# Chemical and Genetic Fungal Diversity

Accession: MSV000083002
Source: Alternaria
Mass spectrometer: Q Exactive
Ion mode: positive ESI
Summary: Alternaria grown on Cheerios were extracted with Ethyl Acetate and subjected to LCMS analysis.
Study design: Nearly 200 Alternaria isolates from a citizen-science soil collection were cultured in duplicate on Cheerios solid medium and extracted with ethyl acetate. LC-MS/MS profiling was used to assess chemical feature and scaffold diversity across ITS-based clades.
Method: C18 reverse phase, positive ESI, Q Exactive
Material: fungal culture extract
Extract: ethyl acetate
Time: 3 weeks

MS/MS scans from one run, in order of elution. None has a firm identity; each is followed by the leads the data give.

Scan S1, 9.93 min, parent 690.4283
over 30%: 690.426 [precursor] | 5 to 30%: 59.061 [C2H7N2+]	81.070 [C6H9+]	95.086 [C7H11+]	109.101 [C8H13+]	336.176 [C13H26N3O7+]	350.194 [C17H29NNaO5+]	351.195 [C23H27O3+]	641.509	642.519
ID: C35H61N3NaO9+; most likely C35H61N3O9 as [M+Na]+. No structure assigned. Class: Peptidomimetics. A better scan would help confirm this.
Ranked candidates for C35H61N3O9 [M+Na]+: CCC(C)C1C(=O)OC(C(C)C)C(=O)N(C)C(CC(C)C)C(=O)OC(C(C)C)C(=O)N(C)C(C(C)C)C(=O)OC(C(C)C)C(=O)N1C: 13%; Enniatin A1, CCC(C)C1C(=O)OC(C(C)C)C(=O)N(C)C(C(C)CC)C(=O)OC(C(C)C)C(=O)N(C)C(C(C)C)C(=O)OC(C(C)C)C(=O)N1C: 11%; CCC(C)C1OC(=O)C(C(C)C)N(C)C(=O)C(C(C)C)OC(=O)C(CC(C)C)N(C)C(=O)C(C(C)C)OC(=O)C(C(C)C)N(C)C1=O: 7%; Enniatin E, CCC(C)C1C(=O)OC(C(C)C)C(=O)N(C)C(C(C)C)C(=O)OC(C(C)C)C(=O)N(C)C(CC(C)C)C(=O)OC(C(C)C)C(=O)N1C: 4%; none of these: 65%

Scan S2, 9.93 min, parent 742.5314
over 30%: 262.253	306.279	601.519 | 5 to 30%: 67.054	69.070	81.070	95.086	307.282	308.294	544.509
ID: Fragments with one fitting formula: 95.086 C7H11+, 81.070 C6H9+, 69.070 C5H9+, 67.054 C5H7+.

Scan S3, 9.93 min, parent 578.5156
over 30%: 62.060 [C2H8NO+]	67.054 [C5H7+]	69.070 [C5H9+]	81.070 [C6H9+]	95.086 [C7H11+]	109.101 [C8H13+]	279.232 [C18H31O2+]	282.279 [C18H36NO+]	304.263 [C20H34NO+]	306.279 [C20H36NO+]
ID: Tentatively the lipid Cer 36:3;O3 (C36H67NO4, [M+H]+). A better scan would help confirm this.
